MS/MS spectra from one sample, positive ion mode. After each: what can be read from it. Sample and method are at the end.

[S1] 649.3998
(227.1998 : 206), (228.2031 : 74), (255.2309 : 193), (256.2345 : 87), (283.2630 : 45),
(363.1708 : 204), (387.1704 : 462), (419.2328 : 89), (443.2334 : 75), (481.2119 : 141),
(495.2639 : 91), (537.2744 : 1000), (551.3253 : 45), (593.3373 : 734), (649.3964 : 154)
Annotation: Mass differences fit C4H8 to 593.3373. Ranked ion formulas (unconfirmed): C40H58O5P+ (90% of fragment height). Elutes at 51.4 min.

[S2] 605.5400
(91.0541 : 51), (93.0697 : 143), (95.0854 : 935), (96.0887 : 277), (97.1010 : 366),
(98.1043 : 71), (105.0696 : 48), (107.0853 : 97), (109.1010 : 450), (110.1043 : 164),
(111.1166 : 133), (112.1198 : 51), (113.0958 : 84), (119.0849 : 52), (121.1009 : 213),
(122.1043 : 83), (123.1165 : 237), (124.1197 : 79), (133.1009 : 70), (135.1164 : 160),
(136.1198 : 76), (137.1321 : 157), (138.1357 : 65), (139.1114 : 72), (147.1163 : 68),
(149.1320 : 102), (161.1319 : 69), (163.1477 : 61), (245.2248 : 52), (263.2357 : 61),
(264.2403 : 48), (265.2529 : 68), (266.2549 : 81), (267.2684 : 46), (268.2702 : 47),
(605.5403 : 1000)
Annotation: Small ions: 163.1477 C12H19+, 161.1319 C12H17+, 149.1320 C11H17+, 147.1163 C11H15+, 137.1321 C10H17+, 135.1164 C10H15+, 133.1009 C10H13+, 123.1165 C9H15+, 121.1009 C9H13+, 119.0849 C9H11+, 111.1166 C8H15+, 109.1010 C8H13+, 107.0853 C8H11+, 105.0696 C8H9+, 97.1010 C7H13+, 95.0854 C7H11+, 93.0697 C7H9+, 91.0541 C7H7+. Ranked ion formulas (unconfirmed): C39H74O2P+ (72% of fragment height). The first would be C39H73O2P as [M+H]+. Elutes at 51.8 min.

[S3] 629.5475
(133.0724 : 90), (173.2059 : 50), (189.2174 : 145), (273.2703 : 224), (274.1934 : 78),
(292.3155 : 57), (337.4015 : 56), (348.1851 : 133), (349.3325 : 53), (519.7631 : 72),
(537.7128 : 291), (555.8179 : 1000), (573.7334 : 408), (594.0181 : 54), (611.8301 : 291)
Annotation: Ion formula C41H73O4+; adduct and structure open. A better scan would help confirm this. Elutes at 51.6 min.

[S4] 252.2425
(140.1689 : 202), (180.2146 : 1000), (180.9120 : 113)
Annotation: Ion formula C15H30N3+; adduct and structure open. A better scan would help confirm this. Much of the strong signal is not assigned to this ion. Elutes at 51.2 min.

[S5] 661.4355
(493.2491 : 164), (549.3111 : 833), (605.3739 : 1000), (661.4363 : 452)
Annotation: Mass differences fit C4H8 to 605.3739. Ranked ion formulas (unconfirmed): C42H62O4P+ (100% of fragment height). Elutes at 51.3 min.

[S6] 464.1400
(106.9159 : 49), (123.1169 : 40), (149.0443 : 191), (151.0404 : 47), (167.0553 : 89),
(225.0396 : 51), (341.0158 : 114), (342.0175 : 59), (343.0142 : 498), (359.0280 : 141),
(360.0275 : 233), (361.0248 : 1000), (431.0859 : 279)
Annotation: Ranked ion formulas (unconfirmed): C18H26NO13+ (36% of fragment height). Elutes at 51.2 min.

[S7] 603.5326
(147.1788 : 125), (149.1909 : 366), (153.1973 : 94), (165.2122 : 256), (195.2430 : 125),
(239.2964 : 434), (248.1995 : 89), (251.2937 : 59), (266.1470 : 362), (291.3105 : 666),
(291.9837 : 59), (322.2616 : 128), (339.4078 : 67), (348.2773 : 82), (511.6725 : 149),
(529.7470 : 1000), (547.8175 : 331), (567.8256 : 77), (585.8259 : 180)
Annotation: Ion formula C39H71O4+; adduct and structure open. A better scan would help confirm this. Elutes at 51.1 min.

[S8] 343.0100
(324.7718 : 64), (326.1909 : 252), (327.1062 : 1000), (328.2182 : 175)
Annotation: Reads as inorganic or metal-containing ion. A better scan would help confirm this. Estimated probability 0.78. Elutes at 51.3 min.

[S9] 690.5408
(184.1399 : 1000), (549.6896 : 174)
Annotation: Tentative composition C38H77NO7P+. A better scan would help confirm this. Much of the strong signal is not assigned to this ion. Elutes at 51.4 min.

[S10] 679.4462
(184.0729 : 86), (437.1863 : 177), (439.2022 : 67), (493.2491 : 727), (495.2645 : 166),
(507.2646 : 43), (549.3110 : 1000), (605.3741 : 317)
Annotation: Ranked ion formulas (unconfirmed): C44H59N2O4+ (98% of fragment height). Elutes at 51.1 min.

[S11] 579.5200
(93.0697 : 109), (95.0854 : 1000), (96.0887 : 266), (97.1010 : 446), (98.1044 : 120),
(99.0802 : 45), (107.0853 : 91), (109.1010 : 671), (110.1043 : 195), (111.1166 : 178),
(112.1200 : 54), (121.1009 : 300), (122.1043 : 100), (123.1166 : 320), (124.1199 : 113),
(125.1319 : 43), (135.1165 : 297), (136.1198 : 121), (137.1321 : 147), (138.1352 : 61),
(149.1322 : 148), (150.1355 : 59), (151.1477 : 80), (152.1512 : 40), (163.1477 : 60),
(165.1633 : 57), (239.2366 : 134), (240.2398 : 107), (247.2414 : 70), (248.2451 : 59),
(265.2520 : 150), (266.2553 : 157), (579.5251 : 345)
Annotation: Small ions: 165.1633 C12H21+, 163.1477 C12H19+, 151.1477 C11H19+, 149.1322 C11H17+, 137.1321 C10H17+, 135.1165 C10H15+, 123.1166 C9H15+, 121.1009 C9H13+, 111.1166 C8H15+, 109.1010 C8H13+, 107.0853 C8H11+, 97.1010 C7H13+, 95.0854 C7H11+, 93.0697 C7H9+. Elutes at 51.0 min.

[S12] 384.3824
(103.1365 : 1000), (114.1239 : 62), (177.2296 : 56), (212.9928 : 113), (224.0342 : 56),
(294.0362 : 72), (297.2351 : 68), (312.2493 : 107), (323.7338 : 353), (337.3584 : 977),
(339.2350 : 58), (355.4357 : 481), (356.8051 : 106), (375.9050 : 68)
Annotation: Ion formula C24H50NO2+; adduct and structure open. Much of the strong signal is not assigned to this ion. Elutes at 51.0 min.

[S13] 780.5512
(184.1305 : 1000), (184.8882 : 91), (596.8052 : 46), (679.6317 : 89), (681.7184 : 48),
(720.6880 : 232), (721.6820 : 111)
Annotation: Tentative composition C44H79NO8P+. A better scan would help confirm this. Much of the strong signal is not assigned to this ion. Elutes at 51.3 min.

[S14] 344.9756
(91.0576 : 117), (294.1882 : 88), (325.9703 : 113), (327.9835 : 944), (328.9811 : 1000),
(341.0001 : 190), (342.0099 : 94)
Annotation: Reads as inorganic or metal-containing ion. Estimated probability 0.80. Elutes at 51.4 min.

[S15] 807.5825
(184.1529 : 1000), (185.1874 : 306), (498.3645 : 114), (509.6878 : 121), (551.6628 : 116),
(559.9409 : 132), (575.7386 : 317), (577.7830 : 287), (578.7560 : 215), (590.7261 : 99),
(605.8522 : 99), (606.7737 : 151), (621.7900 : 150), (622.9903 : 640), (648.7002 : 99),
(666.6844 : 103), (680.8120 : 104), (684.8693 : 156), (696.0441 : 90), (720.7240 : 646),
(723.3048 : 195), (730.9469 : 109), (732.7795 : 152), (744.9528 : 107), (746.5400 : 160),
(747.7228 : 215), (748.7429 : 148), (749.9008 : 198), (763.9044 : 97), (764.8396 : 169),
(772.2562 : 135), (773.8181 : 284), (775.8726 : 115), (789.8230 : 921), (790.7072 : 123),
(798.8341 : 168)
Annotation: Tentative composition C42H84N2O10P+. A better scan would help confirm this. Much of the strong signal is not assigned to this ion. Elutes at 51.1 min.

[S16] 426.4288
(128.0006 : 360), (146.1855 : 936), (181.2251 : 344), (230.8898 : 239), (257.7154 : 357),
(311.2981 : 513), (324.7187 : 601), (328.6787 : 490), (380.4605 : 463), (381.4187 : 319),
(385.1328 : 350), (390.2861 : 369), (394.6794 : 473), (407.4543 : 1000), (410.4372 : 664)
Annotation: Tentative composition C27H56NO2+. A better scan would help confirm this. Much of the strong signal is not assigned to this ion. Elutes at 51.4 min.

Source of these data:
Species: Homo sapiens
Mass spectrometer: LTQ Orbitrap Velos
Sample metadata: time: 12 h; treatment: icMERS-CoV infection; method: lipidomics LC-MS/MS positive mode, HSS T3 column, LTQ Orbitrap Velos; material: primary human airway epithelial cells
Title: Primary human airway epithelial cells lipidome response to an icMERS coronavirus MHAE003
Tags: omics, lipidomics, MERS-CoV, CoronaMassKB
